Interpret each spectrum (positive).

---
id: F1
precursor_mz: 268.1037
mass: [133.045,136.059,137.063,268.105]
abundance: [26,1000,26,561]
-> [M+H]+ of C10H13N5O4, probably Adenosine, Nc1ncnc2c1ncn2C1OC(CO)C(O)C1O. RT = 0.4 min.
Peak formulas, by exact mass: 268.105 C10H14N5O4+ precursor; 136.059 C4H10NO4+
Structure candidates for C10H13N5O4 [M+H]+, most likely first: 0.77 Adenosine, Nc1ncnc2c1ncn2C1OC(CO)C(O)C1O; 0.23 something else

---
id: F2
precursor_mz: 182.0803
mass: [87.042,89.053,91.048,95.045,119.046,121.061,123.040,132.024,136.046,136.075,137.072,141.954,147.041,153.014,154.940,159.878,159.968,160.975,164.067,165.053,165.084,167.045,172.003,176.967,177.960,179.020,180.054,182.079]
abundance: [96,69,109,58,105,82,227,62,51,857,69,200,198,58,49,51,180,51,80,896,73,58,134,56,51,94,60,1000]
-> [M+H]+ of C9H11NO3, probably Tyrosine, NC(Cc1ccc(O)cc1)C(=O)O. A better scan would help confirm this. RT = 0.4 min.
Peak formulas, by exact mass: 182.079 C9H12NO3+ precursor; 165.053 C9H9O3+; 136.075 C8H10NO+ tyrosine immonium
Structure candidates for C9H11NO3 [M+H]+, most likely first: 0.79 Tyrosine, NC(Cc1ccc(O)cc1)C(=O)O; 0.21 something else

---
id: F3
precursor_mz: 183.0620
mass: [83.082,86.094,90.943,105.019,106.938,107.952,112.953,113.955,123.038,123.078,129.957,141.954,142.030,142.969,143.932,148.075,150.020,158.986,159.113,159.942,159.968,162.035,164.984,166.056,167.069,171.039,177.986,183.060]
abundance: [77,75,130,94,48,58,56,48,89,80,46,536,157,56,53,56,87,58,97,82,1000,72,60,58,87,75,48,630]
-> Reads as inorganic or metal-containing ion. A better scan would help confirm this. RT = 0.5 min

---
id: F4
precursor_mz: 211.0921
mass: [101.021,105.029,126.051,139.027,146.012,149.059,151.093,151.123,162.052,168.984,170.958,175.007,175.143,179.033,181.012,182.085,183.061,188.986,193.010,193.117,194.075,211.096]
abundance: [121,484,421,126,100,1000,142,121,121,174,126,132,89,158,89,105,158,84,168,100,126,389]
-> Best ion formula, uncertain: C9H16NaO4+. A better scan would help confirm this. Some main peaks are unassigned, so the spectrum may be mixed. RT = 0.5 min

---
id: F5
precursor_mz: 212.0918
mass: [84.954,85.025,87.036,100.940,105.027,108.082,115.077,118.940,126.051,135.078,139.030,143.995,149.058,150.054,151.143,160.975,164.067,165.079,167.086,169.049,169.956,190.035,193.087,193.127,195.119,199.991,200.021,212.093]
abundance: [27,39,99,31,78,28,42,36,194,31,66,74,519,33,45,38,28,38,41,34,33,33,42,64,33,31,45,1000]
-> Best ion formula, uncertain: C10H14NO4+. A better scan would help confirm this. RT = 0.5 min

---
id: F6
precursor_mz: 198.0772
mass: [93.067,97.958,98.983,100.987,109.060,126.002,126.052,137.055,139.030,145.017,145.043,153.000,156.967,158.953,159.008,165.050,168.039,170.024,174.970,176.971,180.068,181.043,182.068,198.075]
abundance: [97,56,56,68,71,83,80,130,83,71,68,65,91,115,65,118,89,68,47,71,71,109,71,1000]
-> Best ion formula, uncertain: C9H12NO4+. A better scan would help confirm this. RT = 0.5 min

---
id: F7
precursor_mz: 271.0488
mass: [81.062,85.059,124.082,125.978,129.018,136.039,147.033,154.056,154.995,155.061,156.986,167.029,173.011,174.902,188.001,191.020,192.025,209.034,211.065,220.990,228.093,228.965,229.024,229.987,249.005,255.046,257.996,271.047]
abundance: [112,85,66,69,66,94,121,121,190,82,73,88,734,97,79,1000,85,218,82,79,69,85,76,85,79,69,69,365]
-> Formula candidates: C9H11N4O4S+, score 0.35. RT = 0.5 min

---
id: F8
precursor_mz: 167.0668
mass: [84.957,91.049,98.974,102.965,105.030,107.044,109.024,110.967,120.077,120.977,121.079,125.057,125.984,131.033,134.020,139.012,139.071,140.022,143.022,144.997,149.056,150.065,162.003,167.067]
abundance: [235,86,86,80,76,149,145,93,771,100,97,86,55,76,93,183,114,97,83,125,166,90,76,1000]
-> Precursor loses H2O to 149.056, CO to 139.071, C2H2O to 125.057. RT = 0.6 min

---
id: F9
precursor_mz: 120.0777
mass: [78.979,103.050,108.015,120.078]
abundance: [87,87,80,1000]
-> Best ion formula, uncertain: C3H10N3O2+. A better scan would help confirm this. RT = 0.6 min

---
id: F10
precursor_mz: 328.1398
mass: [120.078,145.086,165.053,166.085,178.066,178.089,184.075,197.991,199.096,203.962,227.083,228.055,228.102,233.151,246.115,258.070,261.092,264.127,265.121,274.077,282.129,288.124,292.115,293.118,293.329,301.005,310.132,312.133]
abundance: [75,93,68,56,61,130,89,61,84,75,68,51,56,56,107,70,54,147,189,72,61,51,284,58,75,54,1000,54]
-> Best ion formula, uncertain: C15H22NO7+. RT = 0.7 min

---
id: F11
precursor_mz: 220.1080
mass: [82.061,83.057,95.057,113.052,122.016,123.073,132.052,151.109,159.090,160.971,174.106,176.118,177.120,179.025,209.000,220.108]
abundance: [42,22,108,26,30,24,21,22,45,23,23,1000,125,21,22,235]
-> Best ion formula, uncertain: C11H14N3O2+. This spectrum alone may not be enough to confirm it. RT = 0.7 min.
Peak formulas, by exact mass: 176.118 C10H14N3+; 159.090 C10H11N2+

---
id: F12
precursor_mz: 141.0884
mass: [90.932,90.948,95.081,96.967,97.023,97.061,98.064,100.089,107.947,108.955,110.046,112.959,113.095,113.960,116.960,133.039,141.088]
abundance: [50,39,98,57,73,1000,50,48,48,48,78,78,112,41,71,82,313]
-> Best ion formula, uncertain: C6H14NaO2+. A better scan would help confirm this. RT = 1.1 min.
Peak formulas, by exact mass: 141.088 C6H14NaO2+ precursor; 97.061 C4H10NaO+
Structure candidates for C6H14O2 [M+Na]+, most likely first: 0.15 2-Butoxyethanol, CCCCOCCO; 0.85 something else

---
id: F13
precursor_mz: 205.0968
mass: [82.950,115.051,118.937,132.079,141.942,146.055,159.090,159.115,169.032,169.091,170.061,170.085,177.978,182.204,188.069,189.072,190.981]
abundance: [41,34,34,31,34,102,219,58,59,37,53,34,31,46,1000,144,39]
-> [M+H]+ of C11H12N2O2, probably Tryptophan, NC(Cc1c[nH]c2ccccc12)C(=O)O. A better scan would help confirm this. RT = 1.4 min.
Peak formulas, by exact mass: 188.069 C11H10NO2+; 170.061 C11H8NO+; 159.090 C10H11N2+ tryptophan immonium
Structure candidates for C11H12N2O2 [M+H]+, most likely first: 0.87 Tryptophan, NC(Cc1c[nH]c2ccccc12)C(=O)O; 0.13 something else

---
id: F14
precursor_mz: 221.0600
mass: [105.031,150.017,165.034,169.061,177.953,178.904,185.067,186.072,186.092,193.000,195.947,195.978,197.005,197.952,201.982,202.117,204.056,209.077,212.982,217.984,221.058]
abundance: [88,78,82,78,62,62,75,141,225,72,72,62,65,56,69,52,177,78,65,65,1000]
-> Composition C10H10ClN4+; not identified further. A better scan would help confirm this. RT = 1.4 min

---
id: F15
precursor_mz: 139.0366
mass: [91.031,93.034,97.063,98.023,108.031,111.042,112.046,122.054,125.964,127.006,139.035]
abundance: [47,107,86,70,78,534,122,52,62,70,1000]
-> Best ion formula, uncertain: C5H8NaO3+. RT = 1.4 min

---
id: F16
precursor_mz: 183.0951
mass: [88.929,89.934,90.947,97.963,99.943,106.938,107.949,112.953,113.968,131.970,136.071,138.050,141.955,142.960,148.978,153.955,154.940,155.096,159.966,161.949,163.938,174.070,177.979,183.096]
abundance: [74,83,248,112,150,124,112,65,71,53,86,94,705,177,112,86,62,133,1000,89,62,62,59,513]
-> Reads as inorganic or metal-containing ion. A better scan would help confirm this. RT = 1.4 min

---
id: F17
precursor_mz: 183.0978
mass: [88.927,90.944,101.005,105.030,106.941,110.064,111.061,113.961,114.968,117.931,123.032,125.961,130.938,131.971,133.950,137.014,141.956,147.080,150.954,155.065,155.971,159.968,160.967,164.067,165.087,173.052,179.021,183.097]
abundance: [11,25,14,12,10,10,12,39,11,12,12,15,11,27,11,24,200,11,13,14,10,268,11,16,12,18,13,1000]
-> Reads as inorganic or metal-containing ion. RT = 1.5 min

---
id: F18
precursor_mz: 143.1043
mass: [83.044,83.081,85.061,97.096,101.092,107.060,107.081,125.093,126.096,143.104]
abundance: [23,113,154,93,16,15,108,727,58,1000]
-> Best ion formula, uncertain: C6H16NaO2+. This ion alone may not settle the call. RT = 1.5 min.
Peak formulas, by exact mass: 143.104 C6H16NaO2+ precursor; 125.093 C6H14NaO+

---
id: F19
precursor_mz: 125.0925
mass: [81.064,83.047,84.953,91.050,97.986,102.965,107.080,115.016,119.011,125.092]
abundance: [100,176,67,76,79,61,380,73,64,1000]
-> Best ion formula, uncertain: C6H14NaO+. A better scan would help confirm this. RT = 1.5 min

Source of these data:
Sample origin: Homo sapiens
Mass spectrometer: maXis
Study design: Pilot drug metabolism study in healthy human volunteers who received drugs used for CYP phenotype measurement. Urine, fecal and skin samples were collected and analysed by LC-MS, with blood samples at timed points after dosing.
This injection: material: skin; clinical group: healthy
Study: DrugMetabolism
